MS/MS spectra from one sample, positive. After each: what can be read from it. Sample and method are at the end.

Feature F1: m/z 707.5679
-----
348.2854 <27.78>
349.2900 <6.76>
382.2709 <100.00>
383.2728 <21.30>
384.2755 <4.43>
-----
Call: Tentative formulas, best first: C38H80N2O7P+ (score 0.47, explains 100%). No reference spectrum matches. Observed at 402 s.

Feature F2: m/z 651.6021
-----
170.1550 <3.13>
184.1684 <3.85>
189.1625 <3.20>
294.2784 <100.00> C19H36NO+
295.2821 <20.01>
296.2842 <3.62>
326.3044 <74.22> C20H40NO2+
327.3075 <17.53>
-----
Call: Ion formula probably C40H79N2O4+. Estimated probability 0.81. Observed at 404 s.

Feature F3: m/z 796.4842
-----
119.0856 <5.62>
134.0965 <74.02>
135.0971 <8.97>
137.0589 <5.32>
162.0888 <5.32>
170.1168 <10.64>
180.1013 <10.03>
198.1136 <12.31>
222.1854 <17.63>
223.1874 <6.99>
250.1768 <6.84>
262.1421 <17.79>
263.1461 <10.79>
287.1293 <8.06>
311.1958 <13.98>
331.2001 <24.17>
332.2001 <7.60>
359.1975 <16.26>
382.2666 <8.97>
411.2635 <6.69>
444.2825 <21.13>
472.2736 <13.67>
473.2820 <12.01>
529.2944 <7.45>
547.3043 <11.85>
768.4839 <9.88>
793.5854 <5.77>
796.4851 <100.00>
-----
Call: Fragments with one fitting formula: 134.0965 C9H12N+, 119.0856 C9H11+. No formula scored well. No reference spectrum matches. Observed at 409 s.

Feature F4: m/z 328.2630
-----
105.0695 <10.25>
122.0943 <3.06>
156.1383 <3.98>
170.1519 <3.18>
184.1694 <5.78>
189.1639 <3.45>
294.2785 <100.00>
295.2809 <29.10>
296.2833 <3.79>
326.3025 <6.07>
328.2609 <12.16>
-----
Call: Ion formula probably C22H34NO+. A better scan would help confirm this. Some main peaks are unassigned, so the spectrum may be mixed. Observed at 410 s.

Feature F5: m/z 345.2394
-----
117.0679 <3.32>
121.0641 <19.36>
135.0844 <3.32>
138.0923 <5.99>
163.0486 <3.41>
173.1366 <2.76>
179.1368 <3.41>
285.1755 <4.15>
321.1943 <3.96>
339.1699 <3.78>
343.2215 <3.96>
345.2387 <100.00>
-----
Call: Ion formula probably C20H34NaO3+. Another ion of the same compound would help confirm this. Observed at 410 s.

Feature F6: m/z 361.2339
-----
103.0536 <7.97> C8H7+
105.0697 <86.23> C8H9+
106.0743 <9.13>
109.0995 <7.10>
121.0977 <8.55>
122.0971 <10.44>
131.0847 <6.52> C10H11+
148.0746 <14.78>
155.0853 <8.55> C12H11+
165.0855 <6.23>
201.1329 <5.94>
207.1726 <5.65> C14H23O+
218.1491 <6.09>
231.1638 <5.65>
235.1302 <44.78> C12H20NaO3+
249.1451 <5.36> C13H22NaO3+
273.2005 <5.94>
274.1898 <28.12>
276.1676 <6.67>
299.2129 <5.65>
303.1887 <5.36>
306.1589 <7.54>
306.1826 <10.29>
315.1934 <17.40> C18H28NaO3+ (C2H6O lost)
328.2622 <100.00>
329.2658 <35.64>
344.2318 <6.09>
361.2355 <6.67> C20H34NaO4+ (precursor)
-----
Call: Ion formula probably C20H34NaO4+. A better scan would help confirm this. Estimated probability 0.80. Observed at 417 s.

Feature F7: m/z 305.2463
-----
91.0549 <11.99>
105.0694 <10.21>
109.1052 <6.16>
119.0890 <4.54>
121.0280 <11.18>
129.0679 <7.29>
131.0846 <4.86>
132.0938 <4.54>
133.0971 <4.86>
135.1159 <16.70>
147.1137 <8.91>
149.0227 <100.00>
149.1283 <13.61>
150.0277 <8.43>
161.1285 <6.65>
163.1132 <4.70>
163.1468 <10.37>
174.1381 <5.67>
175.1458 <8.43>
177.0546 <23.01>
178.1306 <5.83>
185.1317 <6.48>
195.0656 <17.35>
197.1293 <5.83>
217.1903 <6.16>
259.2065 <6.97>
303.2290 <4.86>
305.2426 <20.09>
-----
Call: Ion formula probably C20H33O2+. Some main peaks are unassigned, so the spectrum may be mixed. Observed at 419 s.

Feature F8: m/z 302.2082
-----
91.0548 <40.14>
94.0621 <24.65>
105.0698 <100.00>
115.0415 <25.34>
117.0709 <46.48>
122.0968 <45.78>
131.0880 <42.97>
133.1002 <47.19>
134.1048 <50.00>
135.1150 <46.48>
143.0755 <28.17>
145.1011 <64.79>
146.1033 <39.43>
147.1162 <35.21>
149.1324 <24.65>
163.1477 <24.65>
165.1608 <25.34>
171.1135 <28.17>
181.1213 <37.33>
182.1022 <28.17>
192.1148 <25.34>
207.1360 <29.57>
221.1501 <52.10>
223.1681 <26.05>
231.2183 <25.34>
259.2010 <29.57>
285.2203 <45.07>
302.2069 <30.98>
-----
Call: Mass differences fit HNCO to 259.2010. Fragments with one fitting formula: 163.1477 C12H19+, 149.1324 C11H17+, 147.1162 C11H15+, 133.1002 C10H13+, 122.0968 C8H12N+, 105.0698 C8H9+, 91.0548 C7H7+. Commonly read as 91.0548 (benzyl or tropylium), though other structures fit. No formula scored well. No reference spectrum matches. Observed at 424 s.

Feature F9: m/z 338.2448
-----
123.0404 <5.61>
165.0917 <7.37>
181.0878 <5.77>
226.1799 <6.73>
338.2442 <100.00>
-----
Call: Composition C21H33NNaO+; not identified further. Another ion of the same compound would help confirm this. Observed at 426 s.

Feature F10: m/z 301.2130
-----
105.0671 <8.61>
107.0840 <16.59>
119.0822 <15.81>
121.1070 <8.45>
129.0663 <10.49>
130.0766 <8.29> C10H10+•
131.0836 <11.90>
133.1007 <18.31> C10H13+
135.1166 <14.55> C10H15+
145.1002 <12.52> C11H13+
147.1149 <14.87>
149.1330 <20.50>
159.1129 <11.43>
160.1228 <8.29>
161.0979 <9.70>
161.1322 <21.44> C12H17+
167.1045 <7.67> C8H16NaO2+
171.1143 <8.14>
173.1311 <12.83> C13H17+
175.1470 <17.37> C13H19+
189.1623 <16.91> C14H21+
203.1792 <8.45> C15H23+ (C3H7NaO2 lost)
221.1490 <9.70>
239.1741 <7.20>
243.2105 <9.39> C18H27+ (H3NaO2 lost)
257.1948 <8.61>
257.2210 <7.98>
301.2122 <100.00> C18H30NaO2+ (precursor)
-----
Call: Ion formula probably C18H30NaO2+. Estimated probability 0.78. Observed at 428 s.

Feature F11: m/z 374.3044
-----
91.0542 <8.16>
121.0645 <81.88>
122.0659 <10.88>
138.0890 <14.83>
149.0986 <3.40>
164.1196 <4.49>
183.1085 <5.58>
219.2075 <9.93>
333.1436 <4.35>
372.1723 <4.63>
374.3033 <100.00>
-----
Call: Tentative formulas, best first: C24H40NO2+ (score 0.67, explains 43%). Under C24H40NO2+: fragments: 121.0645 C8H9O+, 91.0542 C7H7+. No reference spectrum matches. Observed at 428 s.

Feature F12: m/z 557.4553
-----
95.0852 <12.29> C7H11+
105.0662 <5.60>
109.1020 <14.60>
119.0863 <5.38>
123.1189 <7.79>
124.1185 <5.71>
131.0864 <6.26>
133.1029 <8.12>
135.1169 <13.50> C10H15+
137.1322 <8.01> C10H17+
145.1025 <6.26>
149.1307 <5.27>
151.1104 <5.27> C10H15O+
159.1159 <8.45> C12H15+
161.1320 <5.93> C12H17+
163.1479 <5.93> C12H19+
177.1283 <7.03>
187.1490 <10.10>
192.1441 <5.93>
209.1507 <8.67>
217.1975 <7.24>
223.1706 <7.68>
224.1699 <7.03>
243.2074 <6.48>
261.2200 <9.11> C18H29O+
279.2313 <100.00> C18H31O2+
280.2340 <19.98>
557.4540 <22.28> C36H61O4+ (precursor)
-----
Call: Tentatively the lipid FA 18:3 (C18H30O2, [2M+H]+). Another ion of the same compound would help confirm this. Estimated probability 0.57. Observed at 430 s.

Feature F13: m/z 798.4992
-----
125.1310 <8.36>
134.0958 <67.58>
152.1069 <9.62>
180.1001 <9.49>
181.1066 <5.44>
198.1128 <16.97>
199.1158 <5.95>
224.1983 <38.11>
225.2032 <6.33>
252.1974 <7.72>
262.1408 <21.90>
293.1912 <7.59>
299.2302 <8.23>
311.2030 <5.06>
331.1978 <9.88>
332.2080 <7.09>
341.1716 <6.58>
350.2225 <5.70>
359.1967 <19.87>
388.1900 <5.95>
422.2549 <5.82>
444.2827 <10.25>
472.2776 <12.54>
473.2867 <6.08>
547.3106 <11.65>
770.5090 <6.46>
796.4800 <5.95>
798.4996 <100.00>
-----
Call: Fragments with one fitting formula: 152.1069 C9H14NO+, 134.0958 C9H12N+. No formula scored well. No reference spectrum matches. Observed at 433 s.

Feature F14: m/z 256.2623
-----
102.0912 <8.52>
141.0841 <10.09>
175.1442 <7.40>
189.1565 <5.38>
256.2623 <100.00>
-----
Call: Ion formula probably C16H34NO+. Observed at 438 s.

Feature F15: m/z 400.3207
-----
91.0534 <7.61> C7H7+
103.0536 <5.85> C8H7+
116.0701 <4.27> C5H10NO2+
121.0648 <100.00> C8H9O+
122.0675 <21.45>
133.1024 <5.66>
138.0915 <14.58> C8H12NO+
147.1167 <8.91> C11H15+
149.1317 <5.57> C11H17+
157.1023 <5.29>
163.0715 <3.71>
173.1324 <3.99>
175.1129 <3.53>
178.9984 <4.46>
179.1796 <3.62>
185.1297 <4.74>
193.0851 <5.20>
201.1632 <4.55> C15H21+
215.1828 <6.50>
282.2172 <3.71>
293.1682 <5.11>
300.2130 <4.64>
316.2233 <4.36>
363.3056 <5.29>
364.3069 <4.55>
365.3217 <4.09>
366.3157 <3.62>
400.3212 <84.67> C26H42NO2+ (precursor)
-----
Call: Ion C26H42NO2+, likely [M+H]+ of C26H41NO2; structure open. Estimated probability 0.82. Observed at 447 s.

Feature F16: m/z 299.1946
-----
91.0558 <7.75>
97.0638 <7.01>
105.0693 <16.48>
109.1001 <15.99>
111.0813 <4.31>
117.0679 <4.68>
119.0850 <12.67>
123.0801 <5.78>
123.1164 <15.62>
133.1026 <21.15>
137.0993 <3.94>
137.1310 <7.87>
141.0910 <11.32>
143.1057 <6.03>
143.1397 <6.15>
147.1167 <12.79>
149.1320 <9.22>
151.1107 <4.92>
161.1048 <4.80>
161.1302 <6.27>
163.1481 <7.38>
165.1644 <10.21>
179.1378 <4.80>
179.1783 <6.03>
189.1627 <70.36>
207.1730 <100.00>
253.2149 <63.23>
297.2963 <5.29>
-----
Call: Fragments with one fitting formula: 163.1481 C12H19+, 149.1320 C11H17+, 147.1167 C11H15+, 141.0910 C8H13O2+, 123.1164 C9H15+, 123.0801 C8H11O+, 119.0850 C9H11+, 109.1001 C8H13+, 105.0693 C8H9+. No formula scored well. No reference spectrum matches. Observed at 450 s.

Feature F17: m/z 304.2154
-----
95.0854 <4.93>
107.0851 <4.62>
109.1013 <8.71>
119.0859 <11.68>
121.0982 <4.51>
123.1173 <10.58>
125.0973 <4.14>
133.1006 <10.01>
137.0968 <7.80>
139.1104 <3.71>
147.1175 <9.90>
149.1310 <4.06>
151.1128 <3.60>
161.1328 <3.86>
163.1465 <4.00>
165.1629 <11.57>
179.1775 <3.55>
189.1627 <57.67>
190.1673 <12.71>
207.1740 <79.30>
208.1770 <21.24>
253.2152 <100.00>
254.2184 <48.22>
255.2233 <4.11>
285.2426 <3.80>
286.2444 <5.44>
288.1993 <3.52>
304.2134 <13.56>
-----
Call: Fragments with one fitting formula: 165.1629 C12H21+, 123.1173 C9H15+, 109.1013 C8H13+. No formula scored well. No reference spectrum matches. Observed at 452 s.

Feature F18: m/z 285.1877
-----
91.0535 <5.37> C7H7+
95.0851 <12.15> C7H11+
96.0889 <5.93>
105.0696 <10.93> C8H9+
107.0863 <6.68>
108.0870 <5.74>
109.1009 <25.32> C8H13+
119.0875 <19.68> C6H15S+
121.1021 <6.21>
123.1162 <16.66> C9H15+
133.1020 <15.82>
137.0973 <7.63>
139.1125 <8.29>
147.1167 <13.56> C11H15+
155.1103 <5.93>
161.1310 <5.84> C12H17+
163.1474 <13.18> C12H19+
165.1646 <24.19>
169.1189 <6.40>
183.1343 <6.03>
189.1631 <96.63> C14H21+ (C2H8O2S lost)
190.1659 <23.91>
207.1741 <100.00> C14H23O+ (C2H6OS lost)
208.1768 <16.94>
214.2104 <6.59>
237.1833 <7.91> C15H25O2+ (CH4S lost)
253.2154 <13.56> C16H29O2+ (S lost)
285.1884 <8.00> C16H29O2S+ (precursor)
-----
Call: Ion formula probably C16H29O2S+. Estimated probability 0.60. Observed at 457 s.

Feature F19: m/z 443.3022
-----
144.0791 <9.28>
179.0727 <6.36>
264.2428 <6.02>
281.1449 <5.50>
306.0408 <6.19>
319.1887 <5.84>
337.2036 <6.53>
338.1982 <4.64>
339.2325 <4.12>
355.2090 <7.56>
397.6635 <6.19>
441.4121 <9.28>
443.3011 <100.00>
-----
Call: Composition C28H40N2NaO+; not identified further. Another ion of the same compound would help confirm this. Observed at 464 s.

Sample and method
Source: Alcyonacea (coral)
Acquired on: maXis 4G
Preparation in this study: Extracts analysed on a maXis 4G Q-TOF mass spectrometer.
Material: coral extract
Method: maXis 4G, LC-MS/MS
Project: SIO coral
